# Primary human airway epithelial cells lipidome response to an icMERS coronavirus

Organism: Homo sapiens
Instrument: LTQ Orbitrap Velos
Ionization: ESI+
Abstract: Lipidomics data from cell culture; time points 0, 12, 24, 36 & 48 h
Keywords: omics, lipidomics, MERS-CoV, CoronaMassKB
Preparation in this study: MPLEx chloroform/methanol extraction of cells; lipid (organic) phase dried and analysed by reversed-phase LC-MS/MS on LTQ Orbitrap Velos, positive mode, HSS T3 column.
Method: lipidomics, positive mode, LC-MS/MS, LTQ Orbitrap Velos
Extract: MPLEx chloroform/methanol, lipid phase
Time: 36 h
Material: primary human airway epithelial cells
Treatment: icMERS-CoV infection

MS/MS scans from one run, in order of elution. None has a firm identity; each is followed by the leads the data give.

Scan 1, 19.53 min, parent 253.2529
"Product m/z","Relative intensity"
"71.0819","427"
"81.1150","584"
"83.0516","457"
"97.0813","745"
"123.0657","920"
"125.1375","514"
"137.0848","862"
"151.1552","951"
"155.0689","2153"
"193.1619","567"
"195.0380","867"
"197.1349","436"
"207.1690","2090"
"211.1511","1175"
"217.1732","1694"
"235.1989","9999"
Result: The ion is C17H33O+. This scan alone may not settle the call. Much of the strong signal is not assigned to this ion.

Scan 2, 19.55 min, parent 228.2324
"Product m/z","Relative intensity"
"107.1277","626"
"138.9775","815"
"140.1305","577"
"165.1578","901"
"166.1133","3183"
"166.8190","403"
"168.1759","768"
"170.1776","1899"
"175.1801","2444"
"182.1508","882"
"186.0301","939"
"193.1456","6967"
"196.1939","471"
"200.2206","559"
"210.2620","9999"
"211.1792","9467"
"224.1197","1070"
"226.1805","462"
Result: Best ion formula, uncertain: C14H30NO+. Much of the strong signal is not assigned to this ion.

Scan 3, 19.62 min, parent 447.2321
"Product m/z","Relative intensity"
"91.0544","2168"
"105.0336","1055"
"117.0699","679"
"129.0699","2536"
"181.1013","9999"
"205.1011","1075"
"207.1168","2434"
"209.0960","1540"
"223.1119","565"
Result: Ranked ion formulas (unconfirmed): C32H31O2+, score 0.65; C20H35N2O9+, score 0.11. Assuming C32H31O2+: fragment formulas: 223.1119 C16H15O+, 209.0960 C15H13O+, 207.1168 C16H15+, 205.1011 C16H13+, 181.1013 C14H13+, 129.0699 C10H9+, 117.0699 C9H9+, 105.0336 C7H5O+, 91.0544 C7H7+. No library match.
